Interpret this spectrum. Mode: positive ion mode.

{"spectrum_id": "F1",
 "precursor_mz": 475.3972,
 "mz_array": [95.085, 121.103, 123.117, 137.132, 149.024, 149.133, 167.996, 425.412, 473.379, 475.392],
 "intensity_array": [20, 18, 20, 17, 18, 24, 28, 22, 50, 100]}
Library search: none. No formula scored well. Small ions: 149.133 C11H17+, 123.117 C9H15+. RT = 594 s

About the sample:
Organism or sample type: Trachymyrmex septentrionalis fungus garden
MS platform: maXis
Sample metadata: extract: DCM:MeOH 2:1; material: fungus garden; method: C18 UHPLC, maXis Q-TOF ESI
Study: 20180213 NSF FGA metadata MassIVE
